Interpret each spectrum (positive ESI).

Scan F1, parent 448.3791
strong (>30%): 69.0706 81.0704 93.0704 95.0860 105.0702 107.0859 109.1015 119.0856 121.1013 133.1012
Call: By mass alone: 133.1012 C10H13+, 119.0856 C9H11+, 109.1015 C8H13+, 107.0859 C8H11+, 105.0702 C8H9+, 95.0860 C7H11+, 93.0704 C7H9+, 81.0704 C6H9+. RT 7.8 min.

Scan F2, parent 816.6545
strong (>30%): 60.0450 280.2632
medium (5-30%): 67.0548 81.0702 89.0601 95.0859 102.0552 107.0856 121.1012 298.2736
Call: By mass alone: 107.0856 C8H11+, 102.0552 C4H8NO2+, 95.0859 C7H11+, 89.0601 C4H9O2+, 81.0702 C6H9+, 67.0548 C5H7+. RT 8.0 min.

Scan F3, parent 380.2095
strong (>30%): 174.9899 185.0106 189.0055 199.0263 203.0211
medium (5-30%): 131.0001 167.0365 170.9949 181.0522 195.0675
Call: Likely metal adduct ion. RT 7.8 min.

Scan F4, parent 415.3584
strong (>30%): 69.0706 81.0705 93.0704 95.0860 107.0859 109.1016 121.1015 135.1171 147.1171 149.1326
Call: By mass alone: 149.1326 C11H17+, 147.1171 C11H15+, 135.1171 C10H15+, 109.1016 C8H13+, 107.0859 C8H11+, 95.0860 C7H11+, 93.0704 C7H9+, 81.0705 C6H9+. RT 7.8 min.

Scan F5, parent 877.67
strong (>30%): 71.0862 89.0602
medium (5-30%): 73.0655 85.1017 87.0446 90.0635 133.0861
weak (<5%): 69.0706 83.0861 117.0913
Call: By mass alone: 133.0861 C6H13O3+, 89.0602 C4H9O2+, 87.0446 C4H7O2+, 85.1017 C6H13+. Possible markers: 133.0861 (polyethylene glycol unit), 89.0602 (polyethylene glycol unit). RT 8.1 min.

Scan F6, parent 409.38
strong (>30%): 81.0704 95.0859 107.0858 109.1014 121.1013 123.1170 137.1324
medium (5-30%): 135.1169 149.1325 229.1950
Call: By mass alone: 149.1325 C11H17+, 137.1324 C10H17+, 135.1169 C10H15+, 123.1170 C9H15+, 109.1014 C8H13+, 107.0858 C8H11+, 95.0859 C7H11+, 81.0704 C6H9+. RT 8.1 min.

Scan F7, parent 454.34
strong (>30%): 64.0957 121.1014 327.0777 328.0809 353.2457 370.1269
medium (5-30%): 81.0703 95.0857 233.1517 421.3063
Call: Best ion formula, uncertain: C30H45O3+. What was isolated is the M+1 isotope of that ion. RT 7.8 min.

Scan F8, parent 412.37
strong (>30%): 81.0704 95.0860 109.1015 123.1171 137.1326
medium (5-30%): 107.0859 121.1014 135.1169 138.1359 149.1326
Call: By mass alone: 149.1326 C11H17+, 137.1326 C10H17+, 135.1169 C10H15+, 123.1171 C9H15+, 109.1015 C8H13+, 107.0859 C8H11+, 95.0860 C7H11+, 81.0704 C6H9+. RT 7.8 min.

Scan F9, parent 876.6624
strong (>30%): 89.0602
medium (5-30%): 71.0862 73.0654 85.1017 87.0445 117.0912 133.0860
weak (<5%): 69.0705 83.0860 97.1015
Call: By mass alone: 133.0860 C6H13O3+, 117.0912 C6H13O2+, 89.0602 C4H9O2+, 87.0445 C4H7O2+, 85.1017 C6H13+, 73.0654 C4H9O+. Possible markers: 133.0860 (polyethylene glycol unit), 89.0602 (polyethylene glycol unit). RT 8.1 min.

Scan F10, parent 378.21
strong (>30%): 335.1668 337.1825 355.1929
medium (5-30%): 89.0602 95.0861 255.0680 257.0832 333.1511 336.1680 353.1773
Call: By mass alone: 95.0861 C7H11+, 89.0602 C4H9O2+. RT 7.8 min.

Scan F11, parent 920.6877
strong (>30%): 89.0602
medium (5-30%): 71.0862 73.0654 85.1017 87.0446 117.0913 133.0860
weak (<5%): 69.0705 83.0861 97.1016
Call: By mass alone: 133.0860 C6H13O3+, 117.0913 C6H13O2+, 89.0602 C4H9O2+, 87.0446 C4H7O2+, 85.1017 C6H13+, 73.0654 C4H9O+. Possible markers: 133.0860 (polyethylene glycol unit), 89.0602 (polyethylene glycol unit). RT 8.0 min.

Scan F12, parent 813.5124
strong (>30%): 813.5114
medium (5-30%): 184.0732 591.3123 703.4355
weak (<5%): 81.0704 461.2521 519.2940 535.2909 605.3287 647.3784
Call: By mass alone: 81.0704 C6H9+. RT 7.8 min.

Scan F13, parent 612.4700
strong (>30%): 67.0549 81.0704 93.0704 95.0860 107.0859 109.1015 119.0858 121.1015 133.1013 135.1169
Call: Ion formula C39H63O5+; adduct and structure open. What was isolated is the M+1 isotope of that ion. RT 7.9 min.

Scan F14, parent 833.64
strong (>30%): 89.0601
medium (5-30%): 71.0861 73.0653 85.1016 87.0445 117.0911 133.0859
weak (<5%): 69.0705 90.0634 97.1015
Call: [M+NH4]+ of C42H86O14; a weak lead is CCCCCCCCCCCCCCCCOCCOCCOCCOCCOCCOCCOCCOCCOCCOCCOCCOCCOCCO or something close to it. What was isolated is the M+1 isotope of that ion. RT 8.1 min.

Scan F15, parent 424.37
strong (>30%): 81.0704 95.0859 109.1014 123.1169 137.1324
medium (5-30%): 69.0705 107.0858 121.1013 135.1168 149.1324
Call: By mass alone: 149.1324 C11H17+, 137.1324 C10H17+, 135.1168 C10H15+, 123.1169 C9H15+, 109.1014 C8H13+, 107.0858 C8H11+, 95.0859 C7H11+, 81.0704 C6H9+, 69.0705 C5H9+. RT 7.9 min.

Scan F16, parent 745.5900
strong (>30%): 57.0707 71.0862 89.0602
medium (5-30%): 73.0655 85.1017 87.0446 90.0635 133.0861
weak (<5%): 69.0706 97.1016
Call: By mass alone: 133.0861 C6H13O3+, 89.0602 C4H9O2+, 87.0446 C4H7O2+, 85.1017 C6H13+. Possible markers: 133.0861 (polyethylene glycol unit), 89.0602 (polyethylene glycol unit). RT 8.1 min.

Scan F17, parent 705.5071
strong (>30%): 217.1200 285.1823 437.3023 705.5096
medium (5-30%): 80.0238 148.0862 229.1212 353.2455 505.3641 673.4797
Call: Unassigned. RT 7.8 min.

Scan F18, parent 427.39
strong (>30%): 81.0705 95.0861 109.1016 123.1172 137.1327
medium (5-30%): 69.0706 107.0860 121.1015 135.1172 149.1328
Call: By mass alone: 149.1328 C11H17+, 137.1327 C10H17+, 135.1172 C10H15+, 123.1172 C9H15+, 109.1016 C8H13+, 107.0860 C8H11+, 95.0861 C7H11+. RT 8.0 min.

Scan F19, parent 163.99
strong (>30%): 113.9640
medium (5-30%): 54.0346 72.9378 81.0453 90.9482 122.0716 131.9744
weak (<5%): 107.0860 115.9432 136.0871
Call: Likely inorganic or metal-containing ion. RT 8.0 min.

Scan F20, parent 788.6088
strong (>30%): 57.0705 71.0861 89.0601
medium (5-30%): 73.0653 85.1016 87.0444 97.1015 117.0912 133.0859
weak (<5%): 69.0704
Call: By mass alone: 133.0859 C6H13O3+, 117.0912 C6H13O2+, 97.1015 C7H13+, 89.0601 C4H9O2+, 87.0444 C4H7O2+, 85.1016 C6H13+, 73.0653 C4H9O+, 71.0861 C5H11+. Possible markers: 133.0859 (polyethylene glycol unit), 89.0601 (polyethylene glycol unit). RT 8.1 min.

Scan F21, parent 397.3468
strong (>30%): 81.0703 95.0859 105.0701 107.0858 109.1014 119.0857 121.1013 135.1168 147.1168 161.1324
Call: By mass alone: 161.1324 C12H17+, 147.1168 C11H15+, 135.1168 C10H15+, 119.0857 C9H11+, 109.1014 C8H13+, 107.0858 C8H11+, 105.0701 C8H9+, 95.0859 C7H11+, 81.0703 C6H9+. RT 7.9 min.

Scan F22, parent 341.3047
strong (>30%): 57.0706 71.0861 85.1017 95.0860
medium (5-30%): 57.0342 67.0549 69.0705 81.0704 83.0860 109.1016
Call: By mass alone: 109.1016 C8H13+, 95.0860 C7H11+, 85.1017 C6H13+, 83.0860 C6H11+, 81.0704 C6H9+, 71.0861 C5H11+. RT 7.9 min.

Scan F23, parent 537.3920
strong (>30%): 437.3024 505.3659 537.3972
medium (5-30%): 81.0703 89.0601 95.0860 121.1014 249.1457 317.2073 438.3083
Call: By mass alone: 95.0860 C7H11+, 89.0601 C4H9O2+, 81.0703 C6H9+. Possible markers: 89.0601 (polyethylene glycol unit). RT 7.9 min.

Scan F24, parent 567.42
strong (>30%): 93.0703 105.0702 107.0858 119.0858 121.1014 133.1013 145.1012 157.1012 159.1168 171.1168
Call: By mass alone: 171.1168 C13H15+, 159.1168 C12H15+, 157.1012 C12H13+, 145.1012 C11H13+, 133.1013 C10H13+, 119.0858 C9H11+, 107.0858 C8H11+, 105.0702 C8H9+, 93.0703 C7H9+. RT 8.0 min.

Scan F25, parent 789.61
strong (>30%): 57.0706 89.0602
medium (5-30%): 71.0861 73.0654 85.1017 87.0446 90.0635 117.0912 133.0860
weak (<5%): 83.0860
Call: Likely formula C40H82O13 ([M+NH4]+, ion C40H86NO13+). What was isolated is the M+1 isotope of that ion. RT 8.1 min.

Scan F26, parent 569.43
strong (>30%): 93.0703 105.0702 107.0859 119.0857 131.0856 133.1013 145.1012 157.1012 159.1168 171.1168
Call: By mass alone: 171.1168 C13H15+, 159.1168 C12H15+, 157.1012 C12H13+, 145.1012 C11H13+, 133.1013 C10H13+, 131.0856 C10H11+, 119.0857 C9H11+, 107.0859 C8H11+, 105.0702 C8H9+, 93.0703 C7H9+. RT 8.0 min.

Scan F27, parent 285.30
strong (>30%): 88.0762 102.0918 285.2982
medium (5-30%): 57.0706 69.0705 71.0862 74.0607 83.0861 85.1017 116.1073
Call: By mass alone: 85.1017 C6H13+, 83.0861 C6H11+. RT 7.8 min.

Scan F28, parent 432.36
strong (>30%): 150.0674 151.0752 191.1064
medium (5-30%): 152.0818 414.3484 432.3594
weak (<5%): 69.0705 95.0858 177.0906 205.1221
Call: By mass alone: 152.0818 C7H10N3O+. RT 7.9 min.

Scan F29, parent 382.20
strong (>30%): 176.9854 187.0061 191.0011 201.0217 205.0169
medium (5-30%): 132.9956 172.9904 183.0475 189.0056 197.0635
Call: Unassigned. RT 7.8 min.

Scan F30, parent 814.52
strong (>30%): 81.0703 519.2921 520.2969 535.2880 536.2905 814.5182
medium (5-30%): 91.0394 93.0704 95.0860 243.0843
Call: By mass alone: 95.0860 C7H11+, 93.0704 C7H9+, 91.0394 C3H7O3+, 81.0703 C6H9+. RT 7.9 min.

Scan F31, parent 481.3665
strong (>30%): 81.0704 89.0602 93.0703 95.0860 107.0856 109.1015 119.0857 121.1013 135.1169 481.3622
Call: By mass alone: 135.1169 C10H15+, 119.0857 C9H11+, 109.1015 C8H13+, 107.0856 C8H11+, 95.0860 C7H11+, 93.0703 C7H9+, 89.0602 C4H9O2+, 81.0704 C6H9+. Possible markers: 89.0602 (polyethylene glycol unit). RT 8.0 min.

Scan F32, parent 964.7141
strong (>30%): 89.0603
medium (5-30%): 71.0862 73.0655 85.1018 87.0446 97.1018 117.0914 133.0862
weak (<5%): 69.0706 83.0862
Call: By mass alone: 133.0862 C6H13O3+, 117.0914 C6H13O2+, 97.1018 C7H13+, 89.0603 C4H9O2+, 87.0446 C4H7O2+, 85.1018 C6H13+. Possible markers: 133.0862 (polyethylene glycol unit), 89.0603 (polyethylene glycol unit). RT 8.0 min.

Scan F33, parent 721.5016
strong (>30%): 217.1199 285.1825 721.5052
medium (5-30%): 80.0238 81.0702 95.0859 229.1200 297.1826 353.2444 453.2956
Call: By mass alone: 95.0859 C7H11+, 81.0702 C6H9+. RT 7.8 min.

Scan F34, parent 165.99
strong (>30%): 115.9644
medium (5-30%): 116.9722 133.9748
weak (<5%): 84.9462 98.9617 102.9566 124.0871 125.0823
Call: Likely inorganic or metal-containing ion. RT 7.8 min.

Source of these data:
Sample origin: Euphorbiaceae
Instrument: Q-Exactive Plus
Preparation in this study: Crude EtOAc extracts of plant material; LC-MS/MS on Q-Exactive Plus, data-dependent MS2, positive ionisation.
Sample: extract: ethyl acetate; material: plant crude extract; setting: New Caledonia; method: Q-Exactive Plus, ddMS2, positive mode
Dataset: New Caledonian Euphorbiaceae part2
MassIVE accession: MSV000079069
